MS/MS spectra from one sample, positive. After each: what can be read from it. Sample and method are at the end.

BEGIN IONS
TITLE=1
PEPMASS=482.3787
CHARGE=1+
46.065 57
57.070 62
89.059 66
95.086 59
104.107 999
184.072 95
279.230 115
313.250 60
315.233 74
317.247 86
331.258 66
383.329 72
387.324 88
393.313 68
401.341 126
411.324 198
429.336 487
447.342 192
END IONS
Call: Small ions: 104.107 C5H14NO+, 95.086 C7H11+, 89.059 C4H9O2+, 57.070 C4H9+, 46.065 C2H8N+. Commonly read as 104.107 (choline), though other structures fit. No formula scored well. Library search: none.

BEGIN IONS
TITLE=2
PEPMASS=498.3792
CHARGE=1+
71.085 159 C5H11+
99.080 210 C6H11O+
151.110 125
211.132 390 C12H19O3+
317.245 196
327.230 319
329.246 124
345.240 327
361.308 220 C24H41O2+
363.254 288
375.321 131
385.309 240 C26H41O2+
399.323 150
403.317 330
409.306 197
427.319 318 C28H43O3+ (H9NO3 lost)
445.330 812 C28H45O4+ (2 H2O + NH3 lost)
463.340 999 C28H47O5+ (H2O + NH3 lost)
END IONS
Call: C28H52NO6+; most likely C28H48O6 as [M+NH4]+. No structure assigned. Confidence 0.82.
Structure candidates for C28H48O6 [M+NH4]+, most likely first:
- Brassinolide, CC(C)C(C)C(O)C(O)C(C)C1CCC2C3COC(=O)C4CC(O)C(O)CC4(C)C3CCC12C (12%)
- something else (88%)

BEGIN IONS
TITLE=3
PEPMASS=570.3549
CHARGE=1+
86.096 130 C5H12N+
104.106 999 C5H14NO+
146.980 34
184.072 87
511.278 681 C25H45NaO7P+ (C3H9N lost)
512.280 57
570.351 785 C28H54NNaO7P+ precursor
END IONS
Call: A weak lead: LPC 20:2, C28H54NO7P, [M+Na]+. Confidence 0.53.

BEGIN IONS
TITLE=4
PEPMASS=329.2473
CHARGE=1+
67.054 150 C5H7+
79.054 145 C6H7+
81.070 151 C6H9+
91.054 192 C7H7+
93.069 200 C7H9+
95.085 195 C7H11+
105.070 154 C8H9+
117.069 274 C9H9+
131.085 312 C10H11+
143.085 162 C11H11+
145.100 240 C11H13+
171.115 190
185.132 136 C14H17+
209.131 121
215.179 128 C16H23+
269.224 212
311.237 132 C22H31O+ (H2O lost)
329.246 999 C22H33O2+ precursor
END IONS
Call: Probably FA 22:5;O, C22H34O3, as [M+H-H2O]+. Confidence 0.79.

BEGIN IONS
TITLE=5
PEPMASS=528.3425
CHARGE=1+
86.096 136 C5H12N+
104.107 999 C5H14NO+
469.267 933 C23H43NaO6P+ (C3H9N lost)
470.271 74
528.342 662 C26H52NNaO6P+ precursor
END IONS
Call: Probably LPC O-18:2, C26H52NO6P, as [M+Na]+. Confidence 0.82.

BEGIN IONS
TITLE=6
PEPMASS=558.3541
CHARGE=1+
86.096 106 C5H12N+
104.107 999 C5H14NO+
146.982 54 C2H5NaO4P+
499.278 591 C24H45NaO7P+ (C3H9N lost)
500.283 53
558.352 751 C27H54NNaO7P+ precursor
END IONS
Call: A weak lead: LPC 19:1, C27H54NO7P, [M+Na]+. Confidence 0.50.

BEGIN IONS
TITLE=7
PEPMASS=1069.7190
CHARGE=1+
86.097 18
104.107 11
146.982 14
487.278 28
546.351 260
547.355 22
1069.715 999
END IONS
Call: Composition C52H108N2NaO14P2+; not identified further.

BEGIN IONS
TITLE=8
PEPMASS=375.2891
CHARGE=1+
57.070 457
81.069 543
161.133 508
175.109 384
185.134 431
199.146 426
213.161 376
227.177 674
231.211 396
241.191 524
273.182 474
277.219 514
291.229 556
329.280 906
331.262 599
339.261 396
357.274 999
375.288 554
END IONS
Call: Best ion formula, uncertain: C24H39O3+.

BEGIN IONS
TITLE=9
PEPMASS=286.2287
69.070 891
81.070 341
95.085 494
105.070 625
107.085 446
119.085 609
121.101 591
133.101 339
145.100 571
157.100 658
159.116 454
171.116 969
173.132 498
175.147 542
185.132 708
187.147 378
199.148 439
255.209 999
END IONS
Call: Small ions: 173.132 C13H17+, 159.116 C12H15+, 133.101 C10H13+, 121.101 C9H13+, 119.085 C9H11+, 107.085 C8H11+, 105.070 C8H9+, 95.085 C7H11+, 81.070 C6H9+, 69.070 C5H9+. No formula scored well. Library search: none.

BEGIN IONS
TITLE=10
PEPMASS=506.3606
44.049 14 C2H6N+
60.081 23 C3H10N+
86.096 93 C5H12N+
104.107 340 C5H14NO+
105.110 10
125.000 27 C2H6O4P+
166.061 18
181.024 53
184.072 66
240.098 77 C8H19NO5P+
319.223 18
339.248 183
365.302 15
506.358 999 C26H53NO6P+ precursor
END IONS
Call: Probably LPC O-18:2, C26H52NO6P, as [M+H]+. Confidence 0.76.

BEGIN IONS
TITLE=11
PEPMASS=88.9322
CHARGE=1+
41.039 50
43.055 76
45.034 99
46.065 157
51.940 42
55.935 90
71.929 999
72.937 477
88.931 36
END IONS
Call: Likely inorganic or metal-containing ion. Confidence 0.80.

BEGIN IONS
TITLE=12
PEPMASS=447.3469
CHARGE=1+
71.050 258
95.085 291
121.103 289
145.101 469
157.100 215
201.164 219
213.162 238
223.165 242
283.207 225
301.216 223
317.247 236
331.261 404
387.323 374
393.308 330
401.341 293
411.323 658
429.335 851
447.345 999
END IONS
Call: Composition C28H47O4+; not identified further.

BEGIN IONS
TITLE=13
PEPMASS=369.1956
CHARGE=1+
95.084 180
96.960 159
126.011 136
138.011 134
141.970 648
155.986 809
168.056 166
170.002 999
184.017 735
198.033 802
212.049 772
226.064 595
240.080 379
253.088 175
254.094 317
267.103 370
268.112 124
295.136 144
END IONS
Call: Candidate ion formulas, none certain: C17H29N4O3S+ (score 0.24, explains 87%). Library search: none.

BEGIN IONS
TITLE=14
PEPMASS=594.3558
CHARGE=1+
86.096 93 C5H12N+
104.107 999 C5H14NO+
535.279 648 C27H45NaO7P+ (C3H9N lost)
536.282 58
594.352 791 C30H54NNaO7P+ precursor
END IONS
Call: A weak lead: LPC 22:4, C30H54NO7P, [M+Na]+. Confidence 0.62.

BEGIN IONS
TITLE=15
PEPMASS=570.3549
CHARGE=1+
86.096 87 C5H12N+
104.107 999 C5H14NO+
105.109 33
146.981 59 C2H5NaO4P+
184.073 46
511.278 639 C25H45NaO7P+ (C3H9N lost)
512.282 42
570.352 884 C28H54NNaO7P+ precursor
END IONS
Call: A weak lead: LPC 20:2, C28H54NO7P, [M+Na]+. Confidence 0.54.

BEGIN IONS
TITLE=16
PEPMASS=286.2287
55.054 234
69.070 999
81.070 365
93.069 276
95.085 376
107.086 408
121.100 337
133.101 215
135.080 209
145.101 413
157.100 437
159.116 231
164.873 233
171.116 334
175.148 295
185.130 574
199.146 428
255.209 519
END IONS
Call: Small ions: 145.101 C11H13+, 133.101 C10H13+, 121.100 C9H13+, 107.086 C8H11+, 95.085 C7H11+, 93.069 C7H9+, 81.070 C6H9+, 69.070 C5H9+, 55.054 C4H7+. No formula scored well. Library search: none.

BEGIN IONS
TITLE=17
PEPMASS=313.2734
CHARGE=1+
43.054 249 C3H7+
55.055 48
57.034 207 C3H5O+
57.070 999 C4H9+
67.056 44
69.070 128 C5H9+
71.086 487 C5H11+
81.070 229 C6H9+
83.085 96 C6H11+
85.102 454 C6H13+
95.086 333 C7H11+
97.100 98 C7H13+
109.102 116 C8H13+
111.116 37
123.116 51 C9H15+
137.132 39
257.247 73 C16H33O2+ (C3H4O lost)
313.271 244 C19H37O3+ precursor
END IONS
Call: Probably MG 16:0, C19H38O4, as [M+H-H2O]+. Confidence 0.83.

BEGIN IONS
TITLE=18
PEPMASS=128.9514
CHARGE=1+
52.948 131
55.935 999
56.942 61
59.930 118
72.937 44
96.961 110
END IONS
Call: Likely inorganic or metal-containing ion. Confidence 0.80.

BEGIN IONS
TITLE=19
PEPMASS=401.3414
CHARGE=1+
81.069 422 C6H9+
95.085 986 C7H11+
105.068 360
107.085 913 C8H11+
109.101 999 C8H13+
111.116 459 C8H15+
119.084 352 C9H11+
121.100 750 C9H13+
133.100 863 C10H13+
135.116 504 C10H15+
147.116 693 C11H15+
149.132 409 C11H17+
159.116 725 C12H15+
161.131 643 C12H17+
173.133 423 C13H17+
257.224 397
365.319 546 C27H41+ (2 H2O lost)
383.331 413 C27H43O+ (H2O lost)
END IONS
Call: C27H45O2+; most likely C27H44O2 as [M+H]+. No structure assigned. Class: Steroids and steroid derivatives. Confidence 0.85.
Structure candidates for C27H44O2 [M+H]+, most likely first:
- Calcidiol, C=C1CCC(O)CC1=CC=C1CCCC2(C)C1CCC2C(C)CCCC(C)(C)O (41%)
- C=C1CCC(O)CC1=CC=C1CCCC2(C)C1CCC2C(C)CCC(O)C(C)C (9%)
- C=C1C(=CC=C2CCCC3(C)C2CCC3C(C)CCCC(C)(C)O)CCCC1O (8%)
- 9,10-Secocholesta-5(10),6,8-triene-3,25-diol, CC1=C(C=CC2=CCCC3(C)C2CCC3C(C)CCCC(C)(C)O)C(O)CCC1 (7%)
- cholesta-5,7-dien-3beta,25-diol, CC(CCCC(C)(C)O)C1CCC2C3=CC=C4CC(O)CCC4(C)C3CCC21C (5%)
- something else (30%)

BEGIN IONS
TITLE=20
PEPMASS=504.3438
86.060 36
86.096 182 C5H12N+
104.107 768 C5H14NO+
245.151 142
283.187 349
445.268 999 C21H43NaO6P+ (C3H9N lost)
446.271 64
504.340 573 C24H52NNaO6P+ precursor
END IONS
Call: A weak lead: LPC O-16:0, C24H52NO6P, [M+Na]+. Confidence 0.63.

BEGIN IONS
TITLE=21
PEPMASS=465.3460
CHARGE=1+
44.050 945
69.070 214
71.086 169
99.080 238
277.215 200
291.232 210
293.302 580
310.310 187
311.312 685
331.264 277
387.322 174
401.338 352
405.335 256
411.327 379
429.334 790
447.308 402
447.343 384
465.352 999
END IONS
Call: Small ions: 99.080 C6H11O+, 71.086 C5H11+, 69.070 C5H9+, 44.050 C2H6N+. No formula scored well. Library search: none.

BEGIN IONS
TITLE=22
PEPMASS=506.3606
44.050 15 C2H6N+
46.066 16 C2H8N+
86.096 83 C5H12N+
104.107 188 C5H14NO+
125.000 35 C2H6O4P+
181.024 33
184.072 66 C5H15NO4P+
209.154 8 C13H21O2+
215.176 9
223.135 9
225.111 19
227.128 9
240.099 50 C8H19NO5P+
339.246 71
355.268 10
365.305 12 C23H41O3+
471.339 12
506.359 999 C26H53NO6P+ precursor
END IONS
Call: Probably LPC O-18:2, C26H52NO6P, as [M+H]+. Confidence 0.74.

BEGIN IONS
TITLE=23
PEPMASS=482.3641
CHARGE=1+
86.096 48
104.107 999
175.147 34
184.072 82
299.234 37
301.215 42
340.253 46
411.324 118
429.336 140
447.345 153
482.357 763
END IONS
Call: Small ions: 104.107 C5H14NO+. Commonly read as 104.107 (choline), though other structures fit. Candidate ion formulas, none certain: C31H48NO3+ (score 0.27, explains 58%). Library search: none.

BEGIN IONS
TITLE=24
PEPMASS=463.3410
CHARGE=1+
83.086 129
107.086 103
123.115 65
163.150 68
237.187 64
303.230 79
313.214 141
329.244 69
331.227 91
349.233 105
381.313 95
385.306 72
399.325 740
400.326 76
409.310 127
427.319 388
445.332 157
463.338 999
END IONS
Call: Losses from the precursor: 2 H2O to 427.319, CH2O2 + H2O to 399.325. Candidate ion formulas, none certain: C28H47O5+ (score 0.93, explains 60%). Assuming C28H47O5+: peaks explained: 445.332 C28H45O4+, 427.319 C28H43O3+, 409.310 C28H41O2+, 399.325 C27H43O2+, 381.313 C27H41O+, 331.227 C21H31O3+, 303.230 C20H31O2+, 107.086 C8H11+, 83.086 C6H11+. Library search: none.

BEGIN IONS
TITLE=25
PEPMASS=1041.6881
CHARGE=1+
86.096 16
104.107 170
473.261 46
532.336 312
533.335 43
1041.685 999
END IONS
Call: Small ions: 104.107 C5H14NO+, 86.096 C5H12N+. Commonly read as 104.107 (choline), though other structures fit. No formula scored well. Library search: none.

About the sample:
Organism or sample type: Homo sapiens
Mass spectrometer: 6545 Q-TOF LC/MS
Study: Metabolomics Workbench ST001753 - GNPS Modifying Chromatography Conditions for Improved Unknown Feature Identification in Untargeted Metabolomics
